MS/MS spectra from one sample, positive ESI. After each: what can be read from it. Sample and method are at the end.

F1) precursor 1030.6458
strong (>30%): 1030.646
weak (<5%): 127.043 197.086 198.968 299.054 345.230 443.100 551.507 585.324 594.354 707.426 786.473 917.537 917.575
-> Likely formula C51H89N7O13 ([M+Na]+, ion C51H89N7NaO13+). A better scan would help confirm this. Confidence 0.71. tR 7.4 min.
Chance of each structure for C51H89N7O13 [M+Na]+: 12% Surfactin A, CC(C)CCCCCCCC1CC(=O)NC(CCC(=O)O)C(=O)NC(CC(C)C)C(=O)NC(CC(C)C)C(=O)NC(C(C)C)C(=O)NC(CC(=O)O)C(=O)NC(CC(C)C)C(=O)NC(CC(C)C)C(=O)O1; 3% CCC(C)CCCCCCC1CC(=O)NC(CCC(=O)O)C(=O)NC(CC(C)C)C(=O)NC(CC(C)C)C(=O)NC(C(C)C)C(=O)NC(CC(=O)O)C(=O)NC(CC(C)C)C(=O)NC(CC(C)C)C(=O)O1; 85% not listed

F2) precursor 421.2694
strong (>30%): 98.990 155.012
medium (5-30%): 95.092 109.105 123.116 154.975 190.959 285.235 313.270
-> Fragments: 155.012 C3H8O5P+, 123.116 C9H15+. Best ion formula, uncertain: C21H42O6P+. Confidence 0.51. tR 7.0 min.

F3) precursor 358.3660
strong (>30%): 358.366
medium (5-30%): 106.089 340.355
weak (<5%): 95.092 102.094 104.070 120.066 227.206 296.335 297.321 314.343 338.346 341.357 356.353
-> Fragments: 314.343 C20H44NO+, 296.335 C20H42N+, 104.070 C4H10NO2+. The ion is C22H48NO2+. tR 6.7 min.

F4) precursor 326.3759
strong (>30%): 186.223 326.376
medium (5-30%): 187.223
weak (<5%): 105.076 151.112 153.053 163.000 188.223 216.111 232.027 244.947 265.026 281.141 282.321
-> Tentatively Didecyl-dimethylammonium, CCCCCCCCCC[N+](C)(C)CCCCCCCCCC or a related isomer (C22H48N, [M]+). Confidence 0.65. tR 6.9 min.
Chance of each structure for C22H48N [M]+: 43% Didecyl-dimethylammonium, CCCCCCCCCC[N+](C)(C)CCCCCCCCCC; 57% not listed

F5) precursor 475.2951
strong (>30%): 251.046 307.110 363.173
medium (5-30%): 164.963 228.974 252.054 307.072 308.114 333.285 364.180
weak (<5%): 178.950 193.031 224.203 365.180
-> Assigned ions: 363.173 C20H28O4P+, 307.110 C16H20O4P+, 251.046 C12H12O4P+. Likely formula C28H43O4P ([M+H]+, ion C28H44O4P+). Confidence 0.88. tR 7.1 min.
Chance of each structure for C28H43O4P [M+H]+: 30% bis(2,4-ditert-butylphenyl) hydrogen phosphate, CC(C)(C)c1ccc(OP(=O)(O)Oc2ccc(C(C)(C)C)cc2C(C)(C)C)c(C(C)(C)C)c1; 7% bis(2,6-ditert-butylphenyl) hydrogen phosphate, CC(C)(C)c1cccc(C(C)(C)C)c1OP(=O)(O)Oc1c(C(C)(C)C)cccc1C(C)(C)C; 4% CC(C)(C)CC(C)(C)c1ccc(OP(=O)(O)Oc2ccc(C(C)(C)CC(C)(C)C)cc2)cc1; 3% bis(3,5-ditert-butylphenyl) hydrogen phosphate, CC(C)(C)c1cc(OP(=O)(O)Oc2cc(C(C)(C)C)cc(C(C)(C)C)c2)cc(C(C)(C)C)c1; 56% not listed

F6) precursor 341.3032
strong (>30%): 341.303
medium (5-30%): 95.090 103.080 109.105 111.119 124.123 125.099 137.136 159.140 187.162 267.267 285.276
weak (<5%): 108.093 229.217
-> Assigned ions: 267.267 C18H35O+, 159.140 C9H19O2+. Best ion formula, uncertain: C21H41O3+. tR 7.9 min.

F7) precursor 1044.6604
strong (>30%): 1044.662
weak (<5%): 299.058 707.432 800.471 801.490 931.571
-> Tentatively Surfactin B, CC(C)CCCCCCCCC1CC(=O)NC(CCC(=O)O)C(=O)NC(CC(C)C)C(=O)NC(CC(C)C)C(=O)NC(C(C)C)C(=O)NC(CC(=O)O)C(=O)NC(CC(C)C)C(=O)NC(CC(C)C)C(=O)O1 or a related isomer (C52H91N7O13, [M+Na]+). Class: Peptidomimetics. Confidence 0.52. tR 7.6 min.
Chance of each structure for C52H91N7O13 [M+Na]+: 52% Surfactin B, CC(C)CCCCCCCCC1CC(=O)NC(CCC(=O)O)C(=O)NC(CC(C)C)C(=O)NC(CC(C)C)C(=O)NC(C(C)C)C(=O)NC(CC(=O)O)C(=O)NC(CC(C)C)C(=O)NC(CC(C)C)C(=O)O1; 5% Surfactin, CCCCCCCCCCCC1CC(=O)NC(CCC(=O)O)C(=O)NC(CC(C)C)C(=O)NC(CC(C)C)C(=O)NC(C(C)C)C(=O)NC(CC(=O)O)C(=O)NC(CC(C)C)C(=O)NC(CC(C)C)C(=O)O1; 43% not listed

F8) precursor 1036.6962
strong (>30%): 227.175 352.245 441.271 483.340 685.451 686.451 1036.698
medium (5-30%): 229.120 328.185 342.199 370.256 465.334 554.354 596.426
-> Likely formula C53H93N7O13 ([M+H]+, ion C53H94N7O13+). Confidence 0.98. tR 7.8 min.
Chance of each structure for C53H93N7O13 [M+H]+: 11% Surfactin C, CC(C)CCCCCCCCCC1CC(O)=NC(CCC(=O)O)C(O)=NC(CC(C)C)C(O)=NC(CC(C)C)C(O)=NC(C(C)C)C(O)=NC(CC(=O)O)C(O)=NC(CC(C)C)C(O)=NC(CC(C)C)C(=O)O1; 11% CCCCCCCCCCCCC1CC(=O)NC(CCC(=O)O)C(=O)NC(CC(C)C)C(=O)NC(CC(C)C)C(=O)NC(C(C)C)C(=O)NC(CC(=O)O)C(=O)NC(CC(C)C)C(=O)NC(CC(C)C)C(=O)O1; 6% CCC(C)CCCCCCCCC1CC(O)=NC(CCC(=O)O)C(O)=NC(CC(C)C)C(O)=NC(CC(C)C)C(O)=NC(C(C)C)C(O)=NC(CC(=O)O)C(O)=NC(CC(C)C)C(O)=NC(CC(C)C)C(=O)O1; 4% CC(C)CCCCCCCCCCC1OC(=O)C(CC(C)C)NC(=O)C(CC(C)C)NC(=O)C(CC(=O)O)NC(=O)C(C(C)C)NC(=O)C(CC(C)C)NC(=O)C(CC(C)C)NC(=O)C(CCC(=O)O)NC1=O; 68% not listed

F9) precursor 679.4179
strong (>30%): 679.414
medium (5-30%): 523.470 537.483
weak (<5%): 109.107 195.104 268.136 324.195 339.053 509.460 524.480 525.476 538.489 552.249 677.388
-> The ion is C39H60NaO8+. Another ion of the same compound would help confirm this. tR 7.4 min.

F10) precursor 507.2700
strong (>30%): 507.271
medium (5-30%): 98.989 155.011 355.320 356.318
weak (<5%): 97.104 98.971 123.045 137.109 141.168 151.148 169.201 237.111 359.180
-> Best ion formula, uncertain: C29H40NaO6+. Another ion of the same compound would help confirm this. tR 7.0 min.

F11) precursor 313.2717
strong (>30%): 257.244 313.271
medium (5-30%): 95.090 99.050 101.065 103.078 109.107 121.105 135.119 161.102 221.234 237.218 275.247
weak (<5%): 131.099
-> Unassigned. tR 7.3 min.

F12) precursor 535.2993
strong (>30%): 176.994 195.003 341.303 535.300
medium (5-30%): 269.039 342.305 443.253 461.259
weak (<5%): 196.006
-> Main product ions: 341.303 C21H41O3+, 195.003 C3H9NaO6P+. Likely the lipid LPG 18:0 (C24H49O9P, [M+Na]+). Confidence 0.88. tR 6.6 min.

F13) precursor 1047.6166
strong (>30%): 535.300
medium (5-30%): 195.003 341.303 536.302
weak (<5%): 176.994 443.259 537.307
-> Peaks explained: 341.303 C21H41O3+, 195.003 C3H9NaO6P+. Best ion formula, uncertain: C48H98NaO18P2+. Some main peaks are unassigned, so the spectrum may be mixed. tR 6.7 min.

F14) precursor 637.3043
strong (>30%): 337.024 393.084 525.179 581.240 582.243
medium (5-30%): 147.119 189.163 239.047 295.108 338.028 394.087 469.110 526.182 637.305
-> Peaks explained: 581.240 C29H43O8P2+, 525.179 C25H35O8P2+, 393.084 C15H23O8P2+, 189.163 C14H21+. Best ion formula, uncertain: C33H51O8P2+. Confidence 0.58. tR 7.5 min.
Chance of each structure for C33H50O8P2 [M+H]+: 47% CC(C)(C)c1ccc(OP2(=O)OCC3(CO2)COP(=O)(Oc2ccc(C(C)(C)C)cc2C(C)(C)C)OC3)c(C(C)(C)C)c1; 53% not listed

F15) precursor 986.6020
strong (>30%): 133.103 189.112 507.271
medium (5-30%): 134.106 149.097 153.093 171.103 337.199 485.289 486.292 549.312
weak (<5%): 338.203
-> Likely CCCc1ccc(C2OC(C(O)CO)C3OC(c4ccc(CCC)cc4)OC(CCC)C3O2)cc1 (C29H40O6, [2M+NH4]+). Another ion of the same compound would help confirm this. Confidence 0.72. tR 7.0 min.

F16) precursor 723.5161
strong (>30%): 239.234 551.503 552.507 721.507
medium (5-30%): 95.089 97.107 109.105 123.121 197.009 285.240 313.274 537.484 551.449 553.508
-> Likely formula C38H75O10P ([M+H]+, ion C38H76O10P+). Class: Glycerophospholipids. Confidence 0.90. tR 7.2 min.

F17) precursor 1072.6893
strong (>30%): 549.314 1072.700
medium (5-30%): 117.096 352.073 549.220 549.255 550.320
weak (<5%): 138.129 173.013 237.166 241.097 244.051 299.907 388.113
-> Best ion formula, uncertain: C54H95N7NaO13+. A better scan would help confirm this. tR 8.0 min.

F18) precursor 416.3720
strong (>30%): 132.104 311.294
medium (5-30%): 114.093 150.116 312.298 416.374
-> Tentatively CCCCCCCCCCCCCCCCCC(=O)OCCN(CCO)CCO or a related isomer (C24H49NO4, [M+H]+). Class: Fatty Acyls. A better scan would help confirm this. Confidence 0.58. tR 6.9 min.
Chance of each structure for C24H49NO4 [M+H]+: 58% CCCCCCCCCCCCCCCCCC(=O)OCCN(CCO)CCO; 42% not listed

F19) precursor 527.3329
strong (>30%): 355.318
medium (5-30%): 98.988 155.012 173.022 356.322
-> Best ion formula, uncertain: C25H52O9P+. Another ion of the same compound would help confirm this. tR 7.0 min.

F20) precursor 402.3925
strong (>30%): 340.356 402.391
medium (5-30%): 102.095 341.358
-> Ranked ion formulas (unconfirmed): C24H52NO3+ (score 0.63, explains 34%). Top candidate: [M+H]+ of C24H51NO3. tR 6.7 min.

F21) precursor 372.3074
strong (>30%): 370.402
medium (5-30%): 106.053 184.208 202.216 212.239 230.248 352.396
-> Fragment formulas: 230.248 C14H32NO+, 212.239 C14H30N+, 202.216 C12H28NO+, 184.208 C12H26N+. Best ion formula, uncertain: C21H42NO4+. Some main peaks are unassigned, so the spectrum may be mixed. tR 7.1 min.

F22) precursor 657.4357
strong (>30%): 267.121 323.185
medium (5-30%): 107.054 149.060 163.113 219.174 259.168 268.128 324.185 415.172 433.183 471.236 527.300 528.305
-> Peaks explained: 415.172 C23H27O7+, 323.185 C18H27O5+, 267.121 C14H19O5+. Tentatively CC(C)(C)c1cc(CCC(=O)OCC(CO)(CO)COC(=O)CCc2cc(C(C)(C)C)c(O)c(C(C)(C)C)c2)cc(C(C)(C)C)c1O (C39H60O8, [M+H]+). Confidence 0.64. tR 7.4 min.
Chance of each structure for C39H60O8 [M+H]+: 64% CC(C)(C)c1cc(CCC(=O)OCC(CO)(CO)COC(=O)CCc2cc(C(C)(C)C)c(O)c(C(C)(C)C)c2)cc(C(C)(C)C)c1O; 7% CC(C)(C)c1cc(CCC(=O)OCC(C)(COC(=O)CCc2cc(C(C)(C)C)c(O)c(C(C)(C)C)c2)C(O)O)cc(C(C)(C)C)c1O; 29% not listed

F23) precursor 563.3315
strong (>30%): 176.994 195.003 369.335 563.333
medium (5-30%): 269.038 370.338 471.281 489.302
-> Fragment formulas: 369.335 C23H45O3+, 195.003 C3H9NaO6P+, 176.994 C3H7NaO5P+. Tentatively the lipid LPG 20:0 (C26H53O9P, [M+Na]+). Confidence 0.53. tR 7.4 min.

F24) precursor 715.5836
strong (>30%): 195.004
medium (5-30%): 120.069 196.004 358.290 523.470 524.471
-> The ion is C40H79N2O8+. A better scan would help confirm this. tR 6.8 min.

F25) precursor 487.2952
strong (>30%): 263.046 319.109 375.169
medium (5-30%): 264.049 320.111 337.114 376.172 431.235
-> Likely formula C29H43O4P ([M+H]+, ion C29H44O4P+). Class: Organic phosphoric acids and derivatives. A better scan would help confirm this. Confidence 0.88. tR 6.8 min.
Chance of each structure for C29H43O4P [M+H]+: 43% CC(C)(C)c1cc2c(c(C(C)(C)C)c1)OP(=O)(O)Oc1c(cc(C(C)(C)C)cc1C(C)(C)C)C2; 3% CC(C)(C)c1ccc2c(C(C)(C)C)c1Cc1c(C(C)(C)C)ccc(c1C(C)(C)C)OP(=O)(O)O2; 3% COP1(=O)Oc2c(cc(C(C)(C)C)cc2C(C)(C)C)-c2cc(C(C)(C)C)cc(C(C)(C)C)c2O1; 3% CC(C)(C)c1cc2c(c(C(C)(C)C)c1)Cc1c(cc(C(C)(C)C)cc1C(C)(C)C)OP(=O)(O)O2; 48% not listed

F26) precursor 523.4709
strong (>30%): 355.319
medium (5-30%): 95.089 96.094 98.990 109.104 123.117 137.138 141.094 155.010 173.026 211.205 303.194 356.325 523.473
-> Ranked ion formulas (unconfirmed): C33H63O4+ (score 0.20, explains 32%). Fragments with one fitting formula: 123.117 C9H15+. tR 7.0 min.

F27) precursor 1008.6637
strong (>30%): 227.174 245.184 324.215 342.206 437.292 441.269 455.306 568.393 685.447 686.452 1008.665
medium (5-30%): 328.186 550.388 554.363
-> Likely Surfactin A, CC(C)CCCCCCCC1CC(=O)NC(CCC(=O)O)C(=O)NC(CC(C)C)C(=O)NC(CC(C)C)C(=O)NC(C(C)C)C(=O)NC(CC(=O)O)C(=O)NC(CC(C)C)C(=O)NC(CC(C)C)C(=O)O1 or a close isomer (C51H89N7O13, [M+H]+). Class: Peptidomimetics. Confidence 0.89. tR 7.4 min.
Chance of each structure for C51H89N7O13 [M+H]+: 13% Surfactin A, CC(C)CCCCCCCC1CC(=O)NC(CCC(=O)O)C(=O)NC(CC(C)C)C(=O)NC(CC(C)C)C(=O)NC(C(C)C)C(=O)NC(CC(=O)O)C(=O)NC(CC(C)C)C(=O)NC(CC(C)C)C(=O)O1; 7% CCC(C)CCCCCCC1CC(=O)NC(CCC(=O)O)C(=O)NC(CC(C)C)C(=O)NC(CC(C)C)C(=O)NC(C(C)C)C(=O)NC(CC(=O)O)C(=O)NC(CC(C)C)C(=O)NC(CC(C)C)C(=O)O1; 5% CCC(C)C1NC(=O)C(CC(C)C)NC(=O)C(CC(=O)O)NC(=O)C(C(C)C)NC(=O)C(CC(C)C)NC(=O)C(CC(C)C)NC(=O)C(CCC(=O)O)NC(=O)CC(CCCCCCCC(C)C)OC1=O; 75% not listed

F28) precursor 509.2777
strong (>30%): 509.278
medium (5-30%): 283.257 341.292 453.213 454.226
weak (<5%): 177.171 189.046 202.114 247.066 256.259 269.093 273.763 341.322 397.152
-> Best ion formula, uncertain: C29H43NaO4P+. Another ion of the same compound would help confirm this. tR 6.8 min.

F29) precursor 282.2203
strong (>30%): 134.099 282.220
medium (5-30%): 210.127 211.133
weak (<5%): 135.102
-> The ion is C20H28N+. A better scan would help confirm this. tR 7.6 min.

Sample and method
Organism: Bacillus subtilis
Mass spectrometer: maXis
Genotype: morphotype T
Strain: EA-CB0015
Dataset: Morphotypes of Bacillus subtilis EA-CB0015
